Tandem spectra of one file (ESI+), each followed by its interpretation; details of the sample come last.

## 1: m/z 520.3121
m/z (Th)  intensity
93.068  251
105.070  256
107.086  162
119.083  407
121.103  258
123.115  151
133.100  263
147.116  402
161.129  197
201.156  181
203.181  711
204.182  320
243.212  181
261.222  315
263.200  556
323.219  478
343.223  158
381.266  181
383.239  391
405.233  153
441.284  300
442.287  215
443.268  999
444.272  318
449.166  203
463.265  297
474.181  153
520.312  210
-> Best ion formula, uncertain: C25H46NO10+. This scan alone may not settle the call. Eluted at 346 s.

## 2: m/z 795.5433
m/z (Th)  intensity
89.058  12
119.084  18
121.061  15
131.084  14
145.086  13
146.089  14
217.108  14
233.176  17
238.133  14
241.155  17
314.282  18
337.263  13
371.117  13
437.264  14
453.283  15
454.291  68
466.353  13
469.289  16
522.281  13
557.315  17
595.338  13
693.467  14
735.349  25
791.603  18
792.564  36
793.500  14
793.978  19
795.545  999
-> Best ion formula, uncertain: C39H80NaO14+. Another ion of the same compound would help confirm this. Eluted at 347 s.

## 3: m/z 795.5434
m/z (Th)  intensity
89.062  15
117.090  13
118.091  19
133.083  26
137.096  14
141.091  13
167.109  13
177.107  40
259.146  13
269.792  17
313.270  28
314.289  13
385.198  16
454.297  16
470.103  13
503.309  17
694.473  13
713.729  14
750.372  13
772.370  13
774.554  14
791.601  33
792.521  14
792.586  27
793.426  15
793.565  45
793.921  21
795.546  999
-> Best ion formula, uncertain: C39H80NaO14+. Another ion of the same compound would help confirm this. Eluted at 348 s.

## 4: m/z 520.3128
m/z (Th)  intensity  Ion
81.069  78  C6H9+
89.058  135
95.085  79  C7H11+
105.067  99
109.099  75
119.083  127
121.100  151  C9H13+
133.095  196
134.104  78
135.115  132
147.116  368  C11H15+
149.129  115
188.104  88
203.177  705
204.179  175
210.114  83
263.200  273  C17H27O2+
321.241  79  C20H33O3+ (C5H13NO7 lost)
323.221  386  C19H31O4+ (C6H15NO6 lost)
381.263  90  C22H37O5+ (C3H9NO5 lost)
383.240  630  C21H35O6+ (C4H11NO4 lost)
384.246  152
403.249  108  C24H35O5+ (CH11NO5 lost)
405.230  116
443.264  999  C23H39O8+ (C2H7NO2 lost)
444.261  219  C22H38NO8+ (C3H8O2 lost)
463.265  100
472.184  135
-> Ion formula C25H46NO10+; adduct and structure open. This scan alone may not settle the call. Estimated probability 0.92. Eluted at 348 s.

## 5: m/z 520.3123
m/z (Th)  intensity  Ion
89.059  125  C4H9O2+
95.086  78  C7H11+
99.077  90
105.068  80
109.099  107
133.098  145
135.114  105
147.116  264  C11H15+
149.131  76
161.128  115
162.139  83
203.178  712  C15H23+
204.181  161
221.133  90  C17H17+
263.200  407  C17H27O2+
323.220  268  C19H31O4+ (C6H15NO6 lost)
324.222  107
381.264  94  C22H37O5+ (C3H9NO5 lost)
383.243  348  C21H35O6+ (C4H11NO4 lost)
384.247  104
403.248  219  C24H35O5+ (CH11NO5 lost)
439.247  93
443.265  999  C23H39O8+ (C2H7NO2 lost)
444.266  344
461.245  82
463.262  166
465.245  150
518.327  87
-> Ion formula C25H46NO10+; adduct and structure open. This scan alone may not settle the call. Estimated probability 0.92. Eluted at 349 s.

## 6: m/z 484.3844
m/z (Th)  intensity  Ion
85.101  84  C6H13+
89.059  618  C4H9O2+
133.086  554  C6H13O3+
134.084  57
141.165  68
144.076  40
177.111  193  C8H17O4+
221.137  57  C10H21O5+
239.150  66
265.159  50
273.239  66
283.185  54
327.199  690  C14H31O8+ (C10H23N lost)
328.207  130
329.206  80
467.360  999  C24H51O8+ (NH3 lost)
468.360  159
469.362  81
481.269  37
484.384  887  precursor
-> Tentatively CCCCCCCCCCOCCOCCOCCOCCOCCOCCOCCO or a related isomer (C24H50O8, [M+NH4]+). Class: Organooxygen compounds. Estimated probability 0.57. Eluted at 350 s.
Possible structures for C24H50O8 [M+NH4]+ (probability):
- CCCCCCCCCCOCCOCCOCCOCCOCCOCCOCCO 0.57
- CC(C)CCCCCCCOCCOCCOCCOCCOCCOCCOCCO 0.06
- none of these 0.37

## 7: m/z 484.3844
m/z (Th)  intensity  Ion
85.100  78
89.059  410  C4H9O2+
133.085  453  C6H13O3+
134.089  31
141.163  93  C10H21+
177.111  208  C8H17O4+
221.138  77  C10H21O5+
229.215  33
283.173  42
327.201  445  C14H31O8+ (C10H23N lost)
328.201  127
329.206  32
467.356  999  C24H51O8+ (NH3 lost)
468.362  280
484.384  731  precursor
-> Tentatively CCCCCCCCCCOCCOCCOCCOCCOCCOCCOCCO or a related isomer (C24H50O8, [M+NH4]+). Estimated probability 0.58. Eluted at 351 s.
Possible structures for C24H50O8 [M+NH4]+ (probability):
- CCCCCCCCCCOCCOCCOCCOCCOCCOCCOCCO 0.58
- CC(C)CCCCCCCOCCOCCOCCOCCOCCOCCOCCO 0.06
- none of these 0.36

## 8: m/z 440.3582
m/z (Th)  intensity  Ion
85.099  47
89.059  358  C4H9O2+
121.103  42
133.084  432
141.160  47
177.110  185
177.164  41  C13H21+
195.120  32
203.175  40
221.138  73  C10H21O5+
239.148  52  C10H23O6+
273.244  38
283.175  620  C12H27O7+ (C10H23N lost)
284.177  111
379.208  51
423.331  999  C22H47O7+ (NH3 lost)
424.334  202
438.251  92
440.357  318  precursor
-> Likely formula C22H46O7 ([M+NH4]+, ion C22H50NO7+). This scan alone may not settle the call. Estimated probability 0.92. Eluted at 351 s.
Possible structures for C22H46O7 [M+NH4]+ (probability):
- CCCCCCCCCCOCCOCCOCCOCCOCCOCCO 0.37
- CCCCCCCCC(C)OCCOCCOCCOCCOCCOCCO (in silico) 0.04
- CCCCCC(CCC)COCCOCCOCCOCCOCCOCCO 0.04
- none of these 0.55

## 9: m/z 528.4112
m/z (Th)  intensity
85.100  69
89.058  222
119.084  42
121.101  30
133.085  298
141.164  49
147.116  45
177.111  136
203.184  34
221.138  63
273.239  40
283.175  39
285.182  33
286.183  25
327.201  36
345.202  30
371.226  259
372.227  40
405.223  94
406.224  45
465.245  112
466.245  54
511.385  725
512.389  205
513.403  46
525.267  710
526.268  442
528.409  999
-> Likely formula C26H54O9 ([M+NH4]+, ion C26H58NO9+). Eluted at 351 s.

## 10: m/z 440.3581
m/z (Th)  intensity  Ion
79.054  50  C6H7+
85.100  53  C6H13+
89.059  235  C4H9O2+
90.063  38
95.086  42  C7H11+
107.084  60  C8H11+
121.101  84  C9H13+
133.083  252
135.117  60  C10H15+
141.162  38
177.110  140
177.162  197
178.166  58
203.177  69
217.195  37
221.139  40  C10H21O5+
229.217  41  C14H29O2+
239.145  57
273.240  62
283.175  622  C12H27O7+ (C10H23N lost)
284.181  67
319.186  54
379.212  268
380.202  48
423.332  999  C22H47O7+ (NH3 lost)
424.334  191
438.250  84
440.356  410  precursor
-> Likely formula C22H46O7 ([M+NH4]+, ion C22H50NO7+). Class: Organooxygen compounds. This scan alone may not settle the call. Estimated probability 0.92. Eluted at 352 s.
Possible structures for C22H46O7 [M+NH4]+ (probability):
- CCCCCCCCCCOCCOCCOCCOCCOCCOCCO 0.37
- CCCCCCCCC(C)OCCOCCOCCOCCOCCOCCO (in silico) 0.04
- CCCCCC(CCC)COCCOCCOCCOCCOCCOCCO 0.04
- none of these 0.55

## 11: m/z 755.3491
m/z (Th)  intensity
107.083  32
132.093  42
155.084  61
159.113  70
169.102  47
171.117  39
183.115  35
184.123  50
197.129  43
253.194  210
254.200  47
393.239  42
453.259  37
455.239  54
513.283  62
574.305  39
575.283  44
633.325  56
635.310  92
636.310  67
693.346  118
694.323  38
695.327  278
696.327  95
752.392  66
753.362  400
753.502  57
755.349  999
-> Losses from the precursor: C2H4O2 to 695.327, C6H12O6 to 575.283. Small ions: 171.117 C13H15+. Eluted at 353 s.

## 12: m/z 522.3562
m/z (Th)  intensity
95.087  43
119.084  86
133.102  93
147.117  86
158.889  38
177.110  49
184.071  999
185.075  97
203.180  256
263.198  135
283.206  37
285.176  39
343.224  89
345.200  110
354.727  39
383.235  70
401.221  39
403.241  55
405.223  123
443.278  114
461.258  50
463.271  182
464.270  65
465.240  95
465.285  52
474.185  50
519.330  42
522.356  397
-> Ion formula C26H53NO7P+; adduct and structure open. This scan alone may not settle the call. Eluted at 353 s.

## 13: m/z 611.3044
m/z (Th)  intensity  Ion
87.041  18
121.099  20
133.101  36  C10H13+
145.100  27  C11H13+
159.116  15
172.121  19
173.132  27  C13H17+
221.147  13
229.193  43
255.111  14
371.219  57  C21H32NaO4+
372.227  17
429.264  31  C26H37O5+ (C3H11NaO7 lost)
430.262  20
431.242  102  C23H36NaO6+ (C6H12O6 lost)
432.242  32
489.281  43
490.280  18
491.259  65  C25H40NaO8+ (C4H8O4 lost)
492.260  39
549.304  73  C28H46NaO9+ (CH2O3 lost)
550.302  22
551.281  178  C27H44NaO10+ (C2H4O2 lost)
552.289  66
608.314  26
608.387  21
609.323  441
611.304  999  precursor
-> Best ion formula, uncertain: C29H48NaO12+. This scan alone may not settle the call. Estimated probability 0.79. Eluted at 354 s.

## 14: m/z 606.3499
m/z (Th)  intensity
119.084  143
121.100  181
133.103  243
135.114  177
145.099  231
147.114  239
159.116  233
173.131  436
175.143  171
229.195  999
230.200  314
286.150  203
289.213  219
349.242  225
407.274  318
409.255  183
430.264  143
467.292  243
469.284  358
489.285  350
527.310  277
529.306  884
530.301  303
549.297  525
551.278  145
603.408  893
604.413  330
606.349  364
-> Best ion formula, uncertain: C29H52NO12+. This scan alone may not settle the call. Eluted at 354 s.

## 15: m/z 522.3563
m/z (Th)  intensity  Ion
85.062  58
93.070  120  C7H9+
95.084  66
105.065  62
109.101  108  C8H13+
121.102  78  C9H13+
133.101  91  C10H13+
135.113  89
145.104  94
147.119  101
184.073  999  C5H15NO4P+
203.180  343  C15H23+
272.256  61
289.143  61
323.227  89
339.286  63
343.215  71
345.208  99
383.247  81
403.244  234
405.223  124
405.280  58
417.278  58
443.259  102
463.267  239
464.265  89
465.254  98
522.354  427  precursor
-> Best ion formula, uncertain: C26H53NO7P+. Class: Glycerophospholipids. Estimated probability 0.60. Eluted at 354 s.

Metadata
Organism or sample type: Homo sapiens
Acquired on: maXis
Study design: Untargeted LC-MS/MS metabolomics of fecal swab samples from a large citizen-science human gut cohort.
Clinical group: healthy
Extract: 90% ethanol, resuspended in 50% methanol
Material: feces
Title: AmericanGut3K dataset
Tags: Fecal
MassIVE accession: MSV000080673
